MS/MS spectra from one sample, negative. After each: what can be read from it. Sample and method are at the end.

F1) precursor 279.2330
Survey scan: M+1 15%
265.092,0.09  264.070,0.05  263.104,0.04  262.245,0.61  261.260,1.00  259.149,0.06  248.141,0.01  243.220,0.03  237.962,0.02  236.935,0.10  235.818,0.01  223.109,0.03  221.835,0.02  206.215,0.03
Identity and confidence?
Ion formula probably C18H31O2-. Much of the strong signal is not assigned to this ion. Eluted at 4705 s. CE 35.

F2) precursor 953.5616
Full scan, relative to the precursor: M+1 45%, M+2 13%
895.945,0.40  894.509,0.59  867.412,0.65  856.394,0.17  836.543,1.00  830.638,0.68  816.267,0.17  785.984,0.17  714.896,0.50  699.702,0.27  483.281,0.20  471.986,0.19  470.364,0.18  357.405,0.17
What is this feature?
Ion formula probably C46H87N2O14P2-. This ion alone may not settle the call. Much of the strong signal is not assigned to this ion. Eluted at 4705 s. CE 35.

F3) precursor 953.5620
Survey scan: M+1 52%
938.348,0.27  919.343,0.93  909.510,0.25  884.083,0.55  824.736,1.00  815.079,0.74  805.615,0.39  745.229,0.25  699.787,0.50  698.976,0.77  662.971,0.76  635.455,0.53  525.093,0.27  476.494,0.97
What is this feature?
Ion formula probably C46H87N2O14P2-. This ion alone may not settle the call. Much of the strong signal is not assigned to this ion. Eluted at 4706 s. CE 35.

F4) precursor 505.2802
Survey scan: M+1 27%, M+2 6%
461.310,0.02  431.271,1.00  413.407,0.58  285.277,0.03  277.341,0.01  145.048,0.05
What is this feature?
Ion formula C28H41O8-; adduct and structure open. This scan alone may not settle the call. Much of the strong signal is not assigned to this ion. Eluted at 4707 s. CE 35.

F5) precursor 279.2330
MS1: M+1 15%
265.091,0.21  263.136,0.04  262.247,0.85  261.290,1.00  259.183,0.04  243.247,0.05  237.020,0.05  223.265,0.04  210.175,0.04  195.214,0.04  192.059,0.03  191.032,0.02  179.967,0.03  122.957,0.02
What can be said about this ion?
Ion formula probably C18H31O2-. Much of the strong signal is not assigned to this ion. Eluted at 4707 s. CE 35.

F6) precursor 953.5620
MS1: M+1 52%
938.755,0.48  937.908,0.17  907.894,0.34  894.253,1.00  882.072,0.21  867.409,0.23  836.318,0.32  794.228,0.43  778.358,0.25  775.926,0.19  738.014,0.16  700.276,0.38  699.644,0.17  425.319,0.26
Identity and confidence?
Ion formula probably C46H87N2O14P2-. This ion alone may not settle the call. Much of the strong signal is not assigned to this ion. Eluted at 4707 s. CE 35.

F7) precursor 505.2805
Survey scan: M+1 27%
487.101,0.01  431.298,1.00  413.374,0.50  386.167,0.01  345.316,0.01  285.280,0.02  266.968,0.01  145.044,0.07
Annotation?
Ion formula probably C28H41O8-. This scan alone may not settle the call. Much of the strong signal is not assigned to this ion. Eluted at 4709 s. CE 35.

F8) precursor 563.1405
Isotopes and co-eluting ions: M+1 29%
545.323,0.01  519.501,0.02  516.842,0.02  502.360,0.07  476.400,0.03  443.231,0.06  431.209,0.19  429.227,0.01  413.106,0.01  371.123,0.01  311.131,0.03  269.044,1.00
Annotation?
Ion formula C26H27O14-; adduct and structure open. This scan alone may not settle the call. Eluted at 4709 s. CE 35.

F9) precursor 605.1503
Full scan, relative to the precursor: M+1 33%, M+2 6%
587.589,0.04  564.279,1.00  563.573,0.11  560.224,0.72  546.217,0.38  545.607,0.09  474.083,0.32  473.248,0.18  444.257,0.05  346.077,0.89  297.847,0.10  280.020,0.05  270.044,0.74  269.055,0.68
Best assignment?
Ion formula C28H29O15-; adduct and structure open. This scan alone may not settle the call. Much of the strong signal is not assigned to this ion. Eluted at 4710 s. CE 35.

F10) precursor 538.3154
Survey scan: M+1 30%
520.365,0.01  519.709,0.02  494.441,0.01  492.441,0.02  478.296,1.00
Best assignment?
Ion formula probably C25H49NO9P-. This scan alone may not settle the call. Eluted at 4710 s. CE 35.

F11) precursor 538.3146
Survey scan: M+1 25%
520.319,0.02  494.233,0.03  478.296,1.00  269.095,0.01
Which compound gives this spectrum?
Ion formula probably C25H49NO9P-. Eluted at 4712 s. CE 35.
Peaks:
  478.296 = C23H45NO7P- (C2H4O2 lost)

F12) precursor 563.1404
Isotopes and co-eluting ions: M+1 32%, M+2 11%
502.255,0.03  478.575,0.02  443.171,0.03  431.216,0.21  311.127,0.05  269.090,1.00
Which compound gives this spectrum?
Ion formula probably C26H27O14-. This scan alone may not settle the call. Eluted at 4713 s. CE 35.

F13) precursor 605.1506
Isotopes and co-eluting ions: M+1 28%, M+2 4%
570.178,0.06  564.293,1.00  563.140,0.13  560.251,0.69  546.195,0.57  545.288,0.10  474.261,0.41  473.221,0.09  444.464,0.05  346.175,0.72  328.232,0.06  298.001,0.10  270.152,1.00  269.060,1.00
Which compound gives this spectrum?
Ion formula probably C28H29O15-. This scan alone may not settle the call. Much of the strong signal is not assigned to this ion. Eluted at 4713 s. CE 35.

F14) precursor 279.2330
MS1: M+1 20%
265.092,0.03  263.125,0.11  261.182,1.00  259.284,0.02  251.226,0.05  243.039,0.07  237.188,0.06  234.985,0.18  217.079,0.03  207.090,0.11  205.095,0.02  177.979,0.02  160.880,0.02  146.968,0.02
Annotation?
Ion formula probably C18H31O2-. Much of the strong signal is not assigned to this ion. Eluted at 4718 s. CE 35.

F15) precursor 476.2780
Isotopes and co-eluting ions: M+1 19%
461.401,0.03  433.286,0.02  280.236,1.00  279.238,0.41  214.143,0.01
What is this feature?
Ion formula probably C23H43NO7P-. Eluted at 4721 s. CE 35.

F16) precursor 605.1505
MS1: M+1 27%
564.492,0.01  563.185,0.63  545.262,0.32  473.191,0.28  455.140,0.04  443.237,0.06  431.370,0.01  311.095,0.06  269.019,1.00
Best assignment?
Ion formula C28H29O15-; adduct and structure open. This scan alone may not settle the call. Much of the strong signal is not assigned to this ion. Eluted at 4723 s. CE 35.

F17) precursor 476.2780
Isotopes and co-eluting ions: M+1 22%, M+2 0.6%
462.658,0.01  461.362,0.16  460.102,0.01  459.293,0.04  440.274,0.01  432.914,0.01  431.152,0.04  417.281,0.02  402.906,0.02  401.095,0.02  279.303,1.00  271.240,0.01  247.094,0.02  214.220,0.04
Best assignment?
Ion formula probably C23H43NO7P-. This scan alone may not settle the call. Much of the strong signal is not assigned to this ion. Eluted at 4725 s. CE 35.

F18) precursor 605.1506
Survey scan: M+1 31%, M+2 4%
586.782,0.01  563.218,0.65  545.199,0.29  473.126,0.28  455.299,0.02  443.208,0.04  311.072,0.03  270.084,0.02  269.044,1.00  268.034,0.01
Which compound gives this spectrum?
Ion formula C28H29O15-; adduct and structure open. This scan alone may not settle the call. Eluted at 4726 s. CE 35.

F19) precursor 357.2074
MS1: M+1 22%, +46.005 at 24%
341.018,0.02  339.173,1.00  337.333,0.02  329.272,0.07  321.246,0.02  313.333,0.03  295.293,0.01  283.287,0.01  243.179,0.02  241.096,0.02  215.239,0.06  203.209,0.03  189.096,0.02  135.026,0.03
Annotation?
Ion formula probably C22H29O4-. This scan alone may not settle the call. Much of the strong signal is not assigned to this ion. Eluted at 4727 s. CE 35.

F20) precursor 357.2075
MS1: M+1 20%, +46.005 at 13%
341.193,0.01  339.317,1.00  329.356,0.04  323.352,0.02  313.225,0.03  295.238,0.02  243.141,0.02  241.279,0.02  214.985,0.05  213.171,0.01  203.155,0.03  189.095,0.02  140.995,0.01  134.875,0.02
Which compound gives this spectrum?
Ion formula probably C22H29O4-. This scan alone may not settle the call. Much of the strong signal is not assigned to this ion. Eluted at 4729 s. CE 35.

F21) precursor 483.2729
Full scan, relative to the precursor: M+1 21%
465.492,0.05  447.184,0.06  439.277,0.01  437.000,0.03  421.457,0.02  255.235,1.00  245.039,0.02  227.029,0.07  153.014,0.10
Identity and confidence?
Ion formula probably C22H44O9P-. This scan alone may not settle the call. Eluted at 4730 s. CE 35.

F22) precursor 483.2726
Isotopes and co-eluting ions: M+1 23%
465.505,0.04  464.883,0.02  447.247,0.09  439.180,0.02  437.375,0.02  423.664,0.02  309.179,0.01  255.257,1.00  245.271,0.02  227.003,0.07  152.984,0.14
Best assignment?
Ion formula probably C22H44O9P-. This scan alone may not settle the call. Much of the strong signal is not assigned to this ion. Eluted at 4732 s. CE 35.

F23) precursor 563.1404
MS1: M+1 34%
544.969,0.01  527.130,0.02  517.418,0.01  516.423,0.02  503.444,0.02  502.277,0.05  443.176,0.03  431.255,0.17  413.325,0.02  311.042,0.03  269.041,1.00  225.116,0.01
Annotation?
Ion formula C26H27O14-; adduct and structure open. This scan alone may not settle the call. Eluted at 4736 s. CE 35.

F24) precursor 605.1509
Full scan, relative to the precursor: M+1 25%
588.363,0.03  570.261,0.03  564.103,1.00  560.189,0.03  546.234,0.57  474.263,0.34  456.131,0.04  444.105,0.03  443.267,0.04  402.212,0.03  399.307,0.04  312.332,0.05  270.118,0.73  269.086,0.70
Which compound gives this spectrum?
Ion formula probably C28H29O15-. Much of the strong signal is not assigned to this ion. Eluted at 4736 s. CE 35.

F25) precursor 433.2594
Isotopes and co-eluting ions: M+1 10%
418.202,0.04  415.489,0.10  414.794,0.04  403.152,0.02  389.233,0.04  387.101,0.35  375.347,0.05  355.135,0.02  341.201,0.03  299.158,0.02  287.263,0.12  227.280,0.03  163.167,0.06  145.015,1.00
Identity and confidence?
Ion formula probably C25H37O6-. This scan alone may not settle the call. Eluted at 4739 s. CE 35.
Peaks:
  145.015 = C5H5O5-

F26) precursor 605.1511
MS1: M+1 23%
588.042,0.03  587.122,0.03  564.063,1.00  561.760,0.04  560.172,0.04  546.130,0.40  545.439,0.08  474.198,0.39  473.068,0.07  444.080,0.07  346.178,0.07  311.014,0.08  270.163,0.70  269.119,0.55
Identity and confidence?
Ion formula probably C28H29O15-. This scan alone may not settle the call. Much of the strong signal is not assigned to this ion. Eluted at 4739 s. CE 35.

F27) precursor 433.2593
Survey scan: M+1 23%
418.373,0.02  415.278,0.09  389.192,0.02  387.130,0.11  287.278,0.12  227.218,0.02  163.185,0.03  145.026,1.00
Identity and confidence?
Ion formula probably C25H37O6-. This scan alone may not settle the call. Much of the strong signal is not assigned to this ion. Eluted at 4741 s. CE 35.

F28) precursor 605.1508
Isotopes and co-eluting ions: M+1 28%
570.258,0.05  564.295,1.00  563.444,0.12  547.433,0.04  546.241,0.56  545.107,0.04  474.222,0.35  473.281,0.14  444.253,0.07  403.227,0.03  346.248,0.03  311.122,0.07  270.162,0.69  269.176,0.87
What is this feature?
Ion formula probably C28H29O15-. Much of the strong signal is not assigned to this ion. Eluted at 4742 s. CE 35.

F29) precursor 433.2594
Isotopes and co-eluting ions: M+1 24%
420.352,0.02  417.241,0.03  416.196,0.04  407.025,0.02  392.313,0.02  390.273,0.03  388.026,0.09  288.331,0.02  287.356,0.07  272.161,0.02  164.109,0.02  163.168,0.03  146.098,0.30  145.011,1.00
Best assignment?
Ion formula probably C25H37O6-. Much of the strong signal is not assigned to this ion. Eluted at 4745 s. CE 35.

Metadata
Listed for the study as a whole: Petroselinum crispum, blank sample
MS platform: LTQ-FT (Thermo Fisher Scientific)
Sample metadata: treatment: greenhouse grown; organism: Petroselinum crispum; cultivar: Paramount; tissue: shoot
Study: LC-MS analysis of parsley
Repository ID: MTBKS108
